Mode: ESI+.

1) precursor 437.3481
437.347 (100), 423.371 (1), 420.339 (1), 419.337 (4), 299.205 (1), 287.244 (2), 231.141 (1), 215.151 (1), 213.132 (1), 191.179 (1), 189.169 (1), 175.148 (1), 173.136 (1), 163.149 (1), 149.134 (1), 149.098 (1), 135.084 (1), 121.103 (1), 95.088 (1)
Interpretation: Mass differences fit H2O to 419.337. Low-mass fragments fit 149.134 C11H17+, 121.103 C9H13+. Retention 8.9 min.

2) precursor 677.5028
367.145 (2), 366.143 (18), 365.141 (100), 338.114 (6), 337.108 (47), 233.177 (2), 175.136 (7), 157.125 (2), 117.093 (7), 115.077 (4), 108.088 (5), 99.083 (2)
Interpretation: Ion formula probably C37H70N2NaO7+. This scan alone may not settle the call. Retention 9.0 min.

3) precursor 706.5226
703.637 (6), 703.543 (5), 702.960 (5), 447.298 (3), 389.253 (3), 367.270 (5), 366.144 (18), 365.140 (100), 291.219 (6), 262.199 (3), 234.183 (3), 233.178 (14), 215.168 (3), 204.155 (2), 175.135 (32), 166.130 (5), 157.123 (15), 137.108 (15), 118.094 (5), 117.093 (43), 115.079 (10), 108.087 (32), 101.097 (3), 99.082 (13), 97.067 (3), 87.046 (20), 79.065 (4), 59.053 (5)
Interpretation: Ion formula probably C41H73NO6P+. This ion alone may not settle the call. Retention 9.2 min.

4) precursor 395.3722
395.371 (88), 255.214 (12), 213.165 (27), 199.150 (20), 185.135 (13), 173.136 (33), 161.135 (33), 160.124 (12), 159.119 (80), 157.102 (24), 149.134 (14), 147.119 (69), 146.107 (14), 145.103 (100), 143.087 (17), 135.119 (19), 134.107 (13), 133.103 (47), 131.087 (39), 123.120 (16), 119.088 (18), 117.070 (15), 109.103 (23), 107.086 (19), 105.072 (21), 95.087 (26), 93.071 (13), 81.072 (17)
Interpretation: Ion formula probably C29H47+. Likely class: Steroids and steroid derivatives. This scan alone may not settle the call. Estimated probability 0.84. Retention 9.2 min.
Chance of each structure: 0.13 Ikshusterol, CCC(CCC(C)C1CCC2C3C(O)C=C4CC(O)CCC4(C)C3CCC12C)C(C)C as [M+H-2H2O]+; 0.03 Stigmast-4-ene-3,6-diol, CCC(CCC(C)C1CCC2C3CC(O)C4=CC(O)CCC4(C)C3CCC12C)C(C)C as [M+H-2H2O]+; 0.03 CCC(CCC(C)C1CCC2C3C=CC4=CC=CCC4(C)C3CCC12C)C(C)C as [M+H]+; 0.81 not listed
Peaks: 93.071 C7H9+; 95.087 C7H11+; 107.086 C8H11+; 117.070 C9H9+; 131.087 C10H11+; 133.103 C10H13+; 143.087 C11H11+; 145.103 C11H13+; 147.119 C11H15+; 149.134 C11H17+; 157.102 C12H13+; 159.119 C12H15+; 161.135 C12H17+; 199.150 C15H19+; 213.165 C16H21+; 255.214 C19H27+; 395.371 C29H47+ (precursor)

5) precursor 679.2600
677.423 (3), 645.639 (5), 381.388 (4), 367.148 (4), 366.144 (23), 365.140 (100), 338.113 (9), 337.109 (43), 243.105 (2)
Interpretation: Tentative formulas, best first: C33H43O15+ (score 0.47, explains 84%); C31H44NaO15+ (score 0.16, explains 84%). Retention 9.2 min.

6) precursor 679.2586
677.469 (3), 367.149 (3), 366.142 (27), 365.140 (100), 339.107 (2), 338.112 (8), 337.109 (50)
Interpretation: Tentative formulas, best first: C33H43O15+ (score 0.35, explains 88%). Retention 9.3 min.

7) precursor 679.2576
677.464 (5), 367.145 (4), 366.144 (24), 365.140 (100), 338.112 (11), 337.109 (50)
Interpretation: Tentative formulas, best first: C33H43O15+ (score 0.28, explains 87%); C31H44NaO15+ (score 0.10, explains 87%). Retention 9.3 min.

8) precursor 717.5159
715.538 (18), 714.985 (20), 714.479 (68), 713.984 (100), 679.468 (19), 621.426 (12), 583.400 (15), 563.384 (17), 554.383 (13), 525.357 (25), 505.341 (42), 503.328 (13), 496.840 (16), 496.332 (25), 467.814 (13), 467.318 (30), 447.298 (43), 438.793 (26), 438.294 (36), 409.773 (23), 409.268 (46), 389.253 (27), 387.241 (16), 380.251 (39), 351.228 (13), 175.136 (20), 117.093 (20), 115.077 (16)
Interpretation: Low-mass fragments fit 117.093 C6H13O2+, 115.077 C6H11O2+. Retention 9.3 min.

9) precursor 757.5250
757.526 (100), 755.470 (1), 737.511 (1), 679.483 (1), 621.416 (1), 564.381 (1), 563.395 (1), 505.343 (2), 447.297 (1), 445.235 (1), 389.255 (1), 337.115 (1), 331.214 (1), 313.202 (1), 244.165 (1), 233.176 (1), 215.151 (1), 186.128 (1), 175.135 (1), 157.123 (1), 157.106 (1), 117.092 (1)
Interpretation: Ion formula probably C42H75N2NaO6P+. This ion alone may not settle the call. Estimated probability 0.86. Retention 9.4 min.
Peaks: 117.092 C6H13O2+; 157.123 C9H17O2+; 186.128 C13H16N+; 215.151 C12H20N2Na+; 244.165 C14H23NNaO+; 757.526 C42H75N2NaO6P+ (precursor)

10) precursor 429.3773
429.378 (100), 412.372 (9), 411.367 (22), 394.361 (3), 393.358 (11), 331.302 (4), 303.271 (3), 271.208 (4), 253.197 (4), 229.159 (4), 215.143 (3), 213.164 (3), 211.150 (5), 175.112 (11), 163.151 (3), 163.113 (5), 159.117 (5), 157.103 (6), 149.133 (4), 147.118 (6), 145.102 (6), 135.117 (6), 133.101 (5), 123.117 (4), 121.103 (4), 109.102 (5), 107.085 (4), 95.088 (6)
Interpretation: [M+H]+ of C29H48O2; a weak lead is CCC(CCC(C)C1CCC2C3C(=O)C=C4CC(O)CCC4(C)C3CCC12C)C(C)C or something close to it. Likely class: Steroids and steroid derivatives. Estimated probability 0.51. Retention 9.4 min.
Chance of each structure for C29H48O2 [M+H]+: 0.35 CCC(CCC(C)C1CCC2C3C(=O)C=C4CC(O)CCC4(C)C3CCC12C)C(C)C; 0.07 CCC(CCC(C)C1CCC2C3C(C=O)=C4CC(O)CCC4(C)C3CCC12C)C(C)C; 0.05 Stigmastane-3,6-dione, CCC(CCC(C)C1CCC2C3CC(=O)C4CC(=O)CCC4(C)C3CCC12C)C(C)C; 0.53 not listed
Peaks: 107.085 C8H11+; 109.102 C8H13+; 121.103 C9H13+; 123.117 C9H15+; 133.101 C10H13+; 135.117 C10H15+; 145.102 C11H13+; 147.118 C11H15+; 149.133 C11H17+; 157.103 C12H13+; 159.117 C12H15+; 163.113 C11H15O+; 175.112 C12H15O+; 211.150 C16H19+; 213.164 C16H21+; 215.143 C15H19O+; 229.159 C16H21O+; 271.208 C19H27O+; 303.271 C21H35O+; 331.302 C23H39O+; 411.367 C29H47O+; 429.378 C29H49O2+ (precursor)

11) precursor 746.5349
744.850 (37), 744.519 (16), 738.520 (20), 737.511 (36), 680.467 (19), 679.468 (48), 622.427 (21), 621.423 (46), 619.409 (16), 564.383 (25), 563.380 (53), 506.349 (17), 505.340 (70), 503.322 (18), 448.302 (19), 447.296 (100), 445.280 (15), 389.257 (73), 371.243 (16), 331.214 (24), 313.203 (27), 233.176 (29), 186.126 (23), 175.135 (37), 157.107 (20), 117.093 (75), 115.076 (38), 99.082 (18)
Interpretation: Tentative formulas, best first: C47H72NO6+ (score 0.08, explains 83%). Retention 9.4 min.

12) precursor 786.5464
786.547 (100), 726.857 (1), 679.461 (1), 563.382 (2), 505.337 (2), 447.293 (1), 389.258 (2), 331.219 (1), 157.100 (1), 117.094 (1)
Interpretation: A weak lead: PC O-36:6, C44H78NO7P, [M+Na]+. This ion alone may not settle the call. Estimated probability 0.59. Retention 9.5 min.

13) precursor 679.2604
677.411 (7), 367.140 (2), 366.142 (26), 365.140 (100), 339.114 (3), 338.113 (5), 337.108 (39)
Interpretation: Tentative formulas, best first: C33H43O15+ (score 0.37, explains 91%). Retention 9.9 min.

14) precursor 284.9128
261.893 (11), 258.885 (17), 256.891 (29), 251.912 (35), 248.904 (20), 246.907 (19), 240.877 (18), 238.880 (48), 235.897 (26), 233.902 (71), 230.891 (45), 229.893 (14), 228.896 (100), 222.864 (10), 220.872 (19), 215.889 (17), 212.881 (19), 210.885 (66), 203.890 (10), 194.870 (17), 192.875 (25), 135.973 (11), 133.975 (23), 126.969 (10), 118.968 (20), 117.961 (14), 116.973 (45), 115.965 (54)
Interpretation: Likely inorganic or metal-containing ion. Estimated probability 0.80. Retention 10.4 min.

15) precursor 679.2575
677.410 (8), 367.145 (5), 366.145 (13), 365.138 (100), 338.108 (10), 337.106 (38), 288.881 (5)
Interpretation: Tentative formulas, best first: C33H43O15+ (score 0.33, explains 84%); C40H39O10+ (score 0.23, explains 84%). Retention 10.5 min.

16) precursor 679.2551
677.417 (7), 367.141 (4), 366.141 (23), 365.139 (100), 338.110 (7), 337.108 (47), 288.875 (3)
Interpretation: Tentative formulas, best first: C40H39O10+ (score 0.12, explains 86%). Retention 10.6 min.

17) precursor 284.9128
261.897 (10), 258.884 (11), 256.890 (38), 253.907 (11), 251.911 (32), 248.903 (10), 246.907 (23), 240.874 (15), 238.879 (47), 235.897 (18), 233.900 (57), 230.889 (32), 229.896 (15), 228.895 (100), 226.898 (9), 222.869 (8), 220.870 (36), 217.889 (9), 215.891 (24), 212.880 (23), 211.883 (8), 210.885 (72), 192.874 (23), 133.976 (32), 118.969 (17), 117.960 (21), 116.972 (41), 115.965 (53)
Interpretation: Likely inorganic or metal-containing ion. Estimated probability 0.80. Retention 11.0 min.

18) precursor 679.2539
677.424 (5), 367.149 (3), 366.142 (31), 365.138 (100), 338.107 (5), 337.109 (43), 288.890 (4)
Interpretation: Tentative formulas, best first: C40H39O10+ (score 0.15, explains 86%). Retention 11.0 min.

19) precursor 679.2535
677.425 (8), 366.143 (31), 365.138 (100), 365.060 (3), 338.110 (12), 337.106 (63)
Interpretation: Tentative formulas, best first: C40H39O10+ (score 0.13, explains 91%). Retention 11.1 min.

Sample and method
Organism or sample type: Homo sapiens
Instrument: maXis
Preparation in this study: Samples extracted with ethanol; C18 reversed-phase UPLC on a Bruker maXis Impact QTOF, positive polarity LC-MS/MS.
Clinical group: healthy late preterm infant
Method: C18 RP-UPLC maXis Impact positive mode
Material: skin swab
Accession: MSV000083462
